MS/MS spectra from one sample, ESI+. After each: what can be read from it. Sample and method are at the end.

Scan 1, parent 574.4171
59.0487 21 (C3H7O+), 70.0326 3,
73.0646 11 (C4H9O+), 87.0438 3,
89.0594 21 (C4H9O2+), 101.0595 9 (C5H9O2+),
103.0746 15 (C5H11O2+), 104.9982 3,
115.0750 4, 117.0541 100 (C5H9O3+),
117.0905 27 (C6H13O2+), 131.0697 36 (C6H11O3+),
133.0851 17 (C6H13O3+), 145.0849 8 (C7H13O3+),
147.1011 11 (C7H15O3+), 161.0801 12 (C7H13O4+),
172.9156 3, 173.1180 4,
175.1325 7 (C9H19O3+), 217.0336 3,
218.0793 3, 258.7896 3,
357.7216 3, 367.3898 3,
402.8653 3, 436.2482 3,
527.3645 3, 556.2673 7
Call: Ion C27H60NO11+, likely [M+NH4]+ of C27H56O11; structure open. (p = 0.82). Retention 401 s.

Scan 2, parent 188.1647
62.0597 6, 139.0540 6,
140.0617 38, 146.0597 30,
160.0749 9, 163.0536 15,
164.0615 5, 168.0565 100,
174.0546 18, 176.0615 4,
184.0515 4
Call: Ion formula C10H22NO2+; adduct and structure open. This scan alone may not settle the call. Retention 344 s.

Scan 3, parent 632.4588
57.9837 6, 59.0490 7 (C3H7O+),
60.0465 6, 69.0696 10 (C5H9+),
71.9306 5, 73.0648 6 (C4H9O+),
75.0436 7 (C3H7O2+), 77.0826 6,
80.8815 5, 89.0595 14 (C4H9O2+),
89.9144 6, 99.9940 7,
101.0590 47 (C5H9O2+), 111.9990 7,
115.0748 12 (C6H11O2+), 117.0542 100 (C5H9O3+),
121.0068 5, 126.0891 6,
129.0905 83 (C7H13O2+), 131.0693 10 (C6H11O3+),
133.0854 22 (C6H13O3+), 141.0909 24 (C8H13O2+),
161.0803 16 (C7H13O4+), 253.7903 7,
296.1135 14, 421.1920 20,
480.4633 6, 507.2318 14
Call: Ion C30H66NO12+, likely [M+NH4]+ of C30H62O12; structure open. This scan alone may not settle the call. (p = 0.86). Retention 415 s.

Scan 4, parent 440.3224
59.0490 35 (C3H7O+), 101.0588 26 (C5H9O2+),
115.0748 100 (C6H11O2+), 117.0540 72 (C5H9O3+),
117.0905 37 (C6H13O2+), 240.1590 26 (C13H22NO3+),
291.1946 24, 422.2845 42,
431.9962 40
Call: Best ion formula, uncertain: C21H46NO8+. (p = 0.50). Retention 401 s.

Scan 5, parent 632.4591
59.0490 8 (C3H7O+), 73.0644 11 (C4H9O+),
75.0438 5 (C3H7O2+), 89.0592 8 (C4H9O2+),
103.0748 6 (C5H11O2+), 115.0748 5 (C6H11O2+),
117.0542 19 (C5H9O3+), 117.0902 5 (C6H13O2+),
131.0697 100 (C6H11O3+), 133.0852 12 (C6H13O3+),
145.0848 15 (C7H13O3+), 175.0962 8 (C8H15O4+),
265.1174 5
Call: Best ion formula, uncertain: C30H66NO12+. (p = 0.68). Retention 428 s.

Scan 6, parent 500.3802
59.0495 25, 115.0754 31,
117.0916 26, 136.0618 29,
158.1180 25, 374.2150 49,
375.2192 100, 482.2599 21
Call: Best ion formula, uncertain: C24H54NO9+. Retention 436 s.

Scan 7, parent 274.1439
84.0804 1, 86.0960 4 (C5H12N+ (C11H8O3 lost)),
112.0752 2 (C6H10NO+ (C10H10O2 lost)), 123.0438 2 (C7H7O2+ (C9H13NO lost)),
147.0439 1, 151.0985 1,
152.1065 4 (C9H14NO+ (C7H6O2 lost)), 161.0593 1 (C10H9O2+ (C6H11NO lost)),
171.0434 1, 189.0542 29 (C11H9O3+ (C5H11N lost)),
203.0691 1, 256.2648 1,
274.1432 100 (C16H20NO3+ precursor)
Call: [M+H]+ of C16H19NO3; best candidate, uncertain: O=C(C=CC=Cc1ccc(O)c(O)c1)N1CCCCC1. (p = 0.65). Retention 374 s.
Possible structures for C16H19NO3 [M+H]+ (probability): O=C(C=CC=Cc1ccc(O)c(O)c1)N1CCCCC1 (65%); other (35%)

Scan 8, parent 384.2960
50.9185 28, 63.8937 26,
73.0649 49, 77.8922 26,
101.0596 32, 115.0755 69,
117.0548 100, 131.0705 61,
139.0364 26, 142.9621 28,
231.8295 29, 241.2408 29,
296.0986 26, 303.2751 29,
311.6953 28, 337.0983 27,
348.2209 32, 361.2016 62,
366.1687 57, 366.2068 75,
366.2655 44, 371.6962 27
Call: Ion formula C18H42NO7+; adduct and structure open. This scan alone may not settle the call. Retention 332 s.

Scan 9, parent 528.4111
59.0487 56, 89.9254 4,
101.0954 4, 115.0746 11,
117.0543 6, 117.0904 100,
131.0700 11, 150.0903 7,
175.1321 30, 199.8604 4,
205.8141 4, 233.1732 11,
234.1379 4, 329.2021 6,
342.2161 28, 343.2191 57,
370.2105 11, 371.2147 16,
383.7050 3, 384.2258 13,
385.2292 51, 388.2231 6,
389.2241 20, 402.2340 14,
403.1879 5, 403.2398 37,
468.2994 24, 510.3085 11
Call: Ion C26H58NO9+, likely [M+NH4]+ of C26H54O9; structure open. Retention 428 s.

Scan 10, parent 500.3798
52.0813 3, 59.0488 13 (C3H7O+),
73.0644 22 (C4H9O+), 115.0746 7 (C6H11O2+),
117.0540 11 (C5H9O3+), 117.0906 24 (C6H13O2+),
126.9796 3, 131.0699 100 (C6H11O3+),
145.0855 19 (C7H13O3+), 160.1748 3,
164.1064 10 (C10H14NO+), 175.0958 8 (C8H15O4+),
182.0811 4, 194.1172 86 (C11H16NO2+),
248.0907 6, 258.2378 5,
298.8444 3, 312.1566 3,
315.1701 6, 317.1848 30,
320.3656 3, 322.2017 4,
359.1234 15, 375.1916 34,
422.2063 3, 455.2152 16,
465.1920 5, 482.3023 7
Call: Ion formula C24H54NO9+; adduct and structure open. Class: Organooxygen compounds. This scan alone may not settle the call. (p = 0.96). Retention 423 s.

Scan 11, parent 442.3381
59.0488 63 (C3H7O+), 73.0641 12 (C4H9O+),
107.0695 6 (C4H11O3+), 108.0800 6,
115.0748 52 (C6H11O2+), 117.0541 100 (C5H9O3+),
117.0905 87 (C6H13O2+), 121.0639 8 (C8H9O+),
121.1320 7, 126.0770 7,
130.0858 32, 131.0694 41 (C6H11O3+),
132.1014 79, 143.1595 6,
145.0859 12 (C7H13O3+), 147.1150 15,
158.1164 7 (C8H16NO2+), 161.0789 14,
175.1318 29 (C9H19O3+), 263.9095 6,
275.2002 7, 285.0747 7,
289.1795 7, 310.1057 7,
310.1975 8, 373.2394 6,
424.2034 8, 424.2538 13
Call: Best ion formula, uncertain: C21H48NO8+. (p = 0.81). Retention 386 s.

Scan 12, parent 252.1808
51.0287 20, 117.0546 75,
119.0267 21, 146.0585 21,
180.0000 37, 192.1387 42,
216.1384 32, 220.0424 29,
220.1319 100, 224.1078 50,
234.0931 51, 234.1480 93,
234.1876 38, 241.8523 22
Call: Ion formula C11H26NO5+; adduct and structure open. Another ion of the same compound would help confirm this. Retention 376 s.

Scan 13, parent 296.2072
59.0488 3, 87.0441 1,
89.0593 13 (C4H9O2+), 101.0958 4,
103.0750 1, 107.0703 1,
117.0542 100 (C5H9O3+ (C8H21NO3 lost)), 135.0649 1,
145.1219 14 (C8H17O2+ (C5H13NO4 lost)), 147.1014 4 (C7H15O3+ (C6H15NO3 lost)),
161.0804 4, 163.0961 6 (C7H15O4+ (C6H15NO2 lost)),
191.0912 1, 223.1171 10 (C9H19O6+ (C4H11N lost)),
279.1783 2
Call: [M+NH4]+ of C13H26O6; best candidate, uncertain: methyl 2-[2-[2-(2-butoxyethoxy)ethoxy]ethoxy]acetate, CCCCOCCOCCOCCOCC(=O)OC. (p = 0.66). Retention 384 s.
Possible structures for C13H26O6 [M+NH4]+ (probability): methyl 2-[2-[2-(2-butoxyethoxy)ethoxy]ethoxy]acetate, CCCCOCCOCCOCCOCC(=O)OC (66%); other (34%)

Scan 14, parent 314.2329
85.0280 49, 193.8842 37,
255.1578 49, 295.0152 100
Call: Best ion formula, uncertain: C17H32NO4+. Retention 423 s.

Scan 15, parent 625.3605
180.1012 2, 194.1164 2,
289.1529 1, 301.1525 4,
303.1707 2, 315.1696 7 (C18H23N2O3+),
343.1641 5 (C19H23N2O4+), 357.1431 2,
357.1796 17 (C20H25N2O4+), 358.1877 38 (C20H26N2O4+•),
468.2503 2, 482.2636 100 (C27H36N3O5+ (C7H13NO2 lost)),
483.2701 5, 500.2801 4,
607.3469 28 (C34H47N4O6+ (H2O lost))
Call: Ion C34H49N4O7+, likely [M+H]+ of C34H48N4O7; structure open. (p = 0.87). Retention 373 s.

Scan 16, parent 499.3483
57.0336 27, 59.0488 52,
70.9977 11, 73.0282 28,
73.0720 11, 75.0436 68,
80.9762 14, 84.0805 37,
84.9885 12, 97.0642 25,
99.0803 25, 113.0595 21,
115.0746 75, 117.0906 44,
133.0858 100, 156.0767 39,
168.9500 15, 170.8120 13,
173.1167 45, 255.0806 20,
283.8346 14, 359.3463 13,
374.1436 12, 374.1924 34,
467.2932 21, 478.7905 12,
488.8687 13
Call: Fragments with one fitting formula: 173.1167 C9H17O3+, 133.0858 C6H13O3+, 117.0906 C6H13O2+, 115.0746 C6H11O2+, 113.0595 C6H9O2+, 99.0803 C6H11O+, 97.0642 C6H9O+, 84.0805 C5H10N+, 75.0436 C3H7O2+, 73.0282 C3H5O2+, 59.0488 C3H7O+, 57.0336 C3H5O+. Commonly read as 133.0858 (polyethylene glycol unit), 84.0805 (lysine or pipecolate immonium), though other structures fit. Retention 353 s.

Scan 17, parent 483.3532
59.0492 79 (C3H7O+), 117.0912 100 (C6H13O2+),
175.1326 36 (C9H19O3+), 370.1161 48,
477.2792 32
Call: [M+H]+ of C24H50O9, probably PPG (8), CC(O)COC(C)COC(C)COC(C)COC(C)COC(C)COC(C)COC(C)CO. (p = 0.81). Retention 426 s.
Possible structures for C24H50O9 [M+H]+ (probability): PPG (8), CC(O)COC(C)COC(C)COC(C)COC(C)COC(C)COC(C)COC(C)CO (81%); CC(O)COC(C)COC(C)COC(C)COCC(C)OCC(C)OCC(C)OCC(C)O (14%); other (5%)

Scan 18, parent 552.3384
87.0436 8 (C4H7O2+), 89.0592 60 (C4H9O2+),
91.0538 2, 93.0694 6 (C7H9+),
95.0490 2, 107.0698 4 (C4H11O3+),
119.0485 2, 121.0643 100 (C8H9O+),
124.9201 1, 130.0861 3,
131.0701 3, 133.0855 50 (C6H13O3+),
135.0798 3, 139.0751 5 (C8H11O2+),
147.0801 11 (C10H11O+), 149.0955 5 (C10H13O+),
165.0905 67 (C10H13O2+), 177.1118 12 (C8H17O4+),
191.1058 3, 209.1167 17 (C12H17O3+),
354.1792 1
Call: [M+NH4]+ of C26H46O11, probably OCCOCCOCCOCCOCCOCCOCCOCCOCCOCCOc1ccccc1. Class: Phenol ethers. (p = 0.74). Retention 378 s.
Possible structures for C26H46O11 [M+NH4]+ (probability): OCCOCCOCCOCCOCCOCCOCCOCCOCCOCCOc1ccccc1 (74%); other (26%)

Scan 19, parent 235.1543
57.0698 1, 59.0487 7 (C3H7O+ (C8H16O4 lost)),
83.0848 1, 87.0436 3,
89.0591 3, 101.0954 2,
103.0384 2, 103.0748 6 (C5H11O2+ (C6H12O3 lost)),
107.0697 4, 117.0540 100 (C5H9O3+ (C6H14O2 lost)),
119.0695 1, 151.0748 1,
161.0958 1, 161.1318 5,
175.0746 1, 175.1113 2,
175.1474 3, 179.0909 1,
185.1319 2, 189.1266 3,
203.1418 3, 217.0834 1,
217.1214 3, 217.1581 2
Call: [M+H]+ of C11H22O5; a weak lead is methyl 2-[2-(2-butoxyethoxy)ethoxy]acetate, CCCCOCCOCCOCC(=O)OC or something close to it. (p = 0.51). Retention 377 s.
Possible structures for C11H22O5 [M+H]+ (probability): methyl 2-[2-(2-butoxyethoxy)ethoxy]acetate, CCCCOCCOCCOCC(=O)OC (38%); other (62%)

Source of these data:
Source given for the study: environmental samples
MS platform: LTQ Orbitrap Elite
Setting: river water (Tijuana River)
Site: Tijuana River
Extract: PPL solid-phase extraction
Latitude and longitude as deposited: 32.55 N, 117.08 W
Method: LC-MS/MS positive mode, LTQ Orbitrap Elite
Material: seawater or river water
Dataset: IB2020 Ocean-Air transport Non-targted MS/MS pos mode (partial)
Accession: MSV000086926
